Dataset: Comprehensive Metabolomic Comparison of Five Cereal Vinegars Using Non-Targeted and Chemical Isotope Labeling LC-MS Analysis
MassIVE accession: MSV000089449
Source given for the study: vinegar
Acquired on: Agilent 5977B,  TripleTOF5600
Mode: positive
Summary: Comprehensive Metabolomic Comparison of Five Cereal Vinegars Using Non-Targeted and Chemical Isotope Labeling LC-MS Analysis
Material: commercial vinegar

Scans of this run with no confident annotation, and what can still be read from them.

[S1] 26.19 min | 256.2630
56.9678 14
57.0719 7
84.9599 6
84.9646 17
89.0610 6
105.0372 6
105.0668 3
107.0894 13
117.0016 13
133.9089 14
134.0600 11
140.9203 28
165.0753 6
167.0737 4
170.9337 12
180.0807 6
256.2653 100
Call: Ion formula probably C16H34NO+. The call may need more than this one scan.

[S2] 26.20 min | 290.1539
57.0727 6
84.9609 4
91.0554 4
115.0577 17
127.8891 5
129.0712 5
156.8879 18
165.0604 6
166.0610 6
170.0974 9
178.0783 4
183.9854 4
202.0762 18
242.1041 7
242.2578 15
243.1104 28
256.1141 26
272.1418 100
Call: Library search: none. Formula: undetermined. By mass alone: 170.0974 C12H12N+, 129.0712 C10H9+.

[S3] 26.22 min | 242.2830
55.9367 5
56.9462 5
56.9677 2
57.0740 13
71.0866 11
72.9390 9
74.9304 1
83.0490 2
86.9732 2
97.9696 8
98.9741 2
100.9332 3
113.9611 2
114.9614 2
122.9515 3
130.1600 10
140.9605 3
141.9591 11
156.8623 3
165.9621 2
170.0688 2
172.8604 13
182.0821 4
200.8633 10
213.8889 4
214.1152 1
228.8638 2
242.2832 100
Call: Ion formula probably C16H36N+.

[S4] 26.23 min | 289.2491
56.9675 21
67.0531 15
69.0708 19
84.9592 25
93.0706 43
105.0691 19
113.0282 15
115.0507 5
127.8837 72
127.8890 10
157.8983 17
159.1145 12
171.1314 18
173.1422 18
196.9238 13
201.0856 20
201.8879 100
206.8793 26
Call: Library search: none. Formula: undetermined. By mass alone: 69.0708 C5H9+.

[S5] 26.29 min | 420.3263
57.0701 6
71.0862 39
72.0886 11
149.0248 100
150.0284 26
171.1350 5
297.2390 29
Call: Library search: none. Formula: undetermined. By mass alone: 71.0862 C5H11+, 57.0701 C4H9+.

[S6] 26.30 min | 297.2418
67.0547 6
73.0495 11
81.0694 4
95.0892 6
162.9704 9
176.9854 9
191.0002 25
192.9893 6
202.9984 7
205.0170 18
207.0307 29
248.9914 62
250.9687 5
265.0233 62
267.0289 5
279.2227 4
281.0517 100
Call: Reads as siloxane background ion.

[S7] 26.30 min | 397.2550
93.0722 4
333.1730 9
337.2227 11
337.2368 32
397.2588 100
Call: Ion formula probably C20H38NaO6+.

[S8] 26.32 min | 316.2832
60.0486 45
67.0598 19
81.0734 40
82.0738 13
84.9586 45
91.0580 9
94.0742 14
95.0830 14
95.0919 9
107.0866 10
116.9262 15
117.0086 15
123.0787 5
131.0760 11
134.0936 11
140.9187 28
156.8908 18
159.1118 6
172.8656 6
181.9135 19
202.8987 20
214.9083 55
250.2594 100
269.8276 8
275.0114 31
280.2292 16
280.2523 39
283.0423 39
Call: Ion formula probably C18H38NO3+. A better scan would help confirm this. Some main peaks are unassigned, so the spectrum may be mixed.

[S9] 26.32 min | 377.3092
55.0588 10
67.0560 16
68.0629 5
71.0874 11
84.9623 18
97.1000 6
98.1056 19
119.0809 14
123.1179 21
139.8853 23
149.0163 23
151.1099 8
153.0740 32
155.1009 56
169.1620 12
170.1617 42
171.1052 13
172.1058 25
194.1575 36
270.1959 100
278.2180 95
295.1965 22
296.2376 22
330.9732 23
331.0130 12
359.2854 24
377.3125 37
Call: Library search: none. Formula: undetermined. By mass alone: 123.1179 C9H15+, 119.0809 C4H11N2O2+.

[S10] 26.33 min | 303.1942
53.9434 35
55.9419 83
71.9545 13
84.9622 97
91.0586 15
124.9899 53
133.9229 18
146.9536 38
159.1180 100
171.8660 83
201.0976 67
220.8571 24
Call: Ion formula probably C19H27O3+.

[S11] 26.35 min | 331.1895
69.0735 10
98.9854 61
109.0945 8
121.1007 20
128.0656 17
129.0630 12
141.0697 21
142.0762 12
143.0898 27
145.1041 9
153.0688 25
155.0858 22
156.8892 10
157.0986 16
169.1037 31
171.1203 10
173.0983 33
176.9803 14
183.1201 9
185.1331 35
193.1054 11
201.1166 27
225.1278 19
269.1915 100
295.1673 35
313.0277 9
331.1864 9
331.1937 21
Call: Likely formula C20H26O4 ([M+H]+, ion C20H27O4+).

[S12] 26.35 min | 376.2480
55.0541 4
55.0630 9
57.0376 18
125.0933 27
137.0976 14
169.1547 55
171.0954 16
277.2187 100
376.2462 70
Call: Ion formula probably C22H34NO4+.

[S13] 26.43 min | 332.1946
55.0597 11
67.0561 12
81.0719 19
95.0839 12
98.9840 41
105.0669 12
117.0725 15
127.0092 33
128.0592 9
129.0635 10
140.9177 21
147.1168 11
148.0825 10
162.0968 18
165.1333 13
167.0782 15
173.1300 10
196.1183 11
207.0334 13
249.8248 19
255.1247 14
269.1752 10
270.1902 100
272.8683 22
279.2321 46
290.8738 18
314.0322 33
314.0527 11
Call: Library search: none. Formula: undetermined. By mass alone: 147.1168 C11H15+.

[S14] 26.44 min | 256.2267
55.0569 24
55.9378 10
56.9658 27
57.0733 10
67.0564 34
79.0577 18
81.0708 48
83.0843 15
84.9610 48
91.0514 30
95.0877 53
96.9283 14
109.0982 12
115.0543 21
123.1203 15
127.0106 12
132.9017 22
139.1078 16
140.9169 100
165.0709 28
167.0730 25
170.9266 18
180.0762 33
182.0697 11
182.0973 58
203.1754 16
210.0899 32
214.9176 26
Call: Ion formula probably C15H30NO2+. A better scan would help confirm this. Some main peaks are unassigned, so the spectrum may be mixed.

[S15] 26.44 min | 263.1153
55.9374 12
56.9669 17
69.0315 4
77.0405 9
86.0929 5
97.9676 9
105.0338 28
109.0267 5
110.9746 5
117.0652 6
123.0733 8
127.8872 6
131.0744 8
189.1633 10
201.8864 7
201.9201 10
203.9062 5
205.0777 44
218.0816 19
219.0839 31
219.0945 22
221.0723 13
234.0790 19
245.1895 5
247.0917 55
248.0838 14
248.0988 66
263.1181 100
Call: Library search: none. Formula: undetermined. Precursor loses C5H8O4 to 131.0744. By mass alone: 117.0652 C4H9N2O2+.

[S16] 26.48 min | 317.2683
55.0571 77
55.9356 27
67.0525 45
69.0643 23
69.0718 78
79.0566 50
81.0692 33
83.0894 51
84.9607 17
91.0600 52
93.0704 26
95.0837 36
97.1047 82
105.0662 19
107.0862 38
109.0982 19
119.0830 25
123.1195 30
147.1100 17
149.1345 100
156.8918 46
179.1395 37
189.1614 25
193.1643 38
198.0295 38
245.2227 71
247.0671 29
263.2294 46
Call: Ion formula C18H37O4+; adduct and structure open. Some main peaks are unassigned, so the spectrum may be mixed.

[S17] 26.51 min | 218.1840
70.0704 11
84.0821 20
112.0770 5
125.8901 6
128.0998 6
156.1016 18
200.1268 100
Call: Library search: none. Formula: undetermined.

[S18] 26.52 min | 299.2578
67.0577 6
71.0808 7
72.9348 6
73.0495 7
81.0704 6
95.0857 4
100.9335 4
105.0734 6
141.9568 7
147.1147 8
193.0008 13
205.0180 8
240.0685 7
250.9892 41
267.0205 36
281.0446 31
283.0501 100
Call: Ion formula probably C18H35O3+. A better scan would help confirm this. Some main peaks are unassigned, so the spectrum may be mixed.

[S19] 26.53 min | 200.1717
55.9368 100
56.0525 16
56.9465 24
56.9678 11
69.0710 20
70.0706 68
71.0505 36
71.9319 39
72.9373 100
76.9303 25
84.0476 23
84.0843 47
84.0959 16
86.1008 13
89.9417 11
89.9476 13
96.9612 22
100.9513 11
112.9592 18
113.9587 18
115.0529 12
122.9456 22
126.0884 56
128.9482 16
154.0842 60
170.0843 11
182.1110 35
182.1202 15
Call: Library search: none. Formula: undetermined.
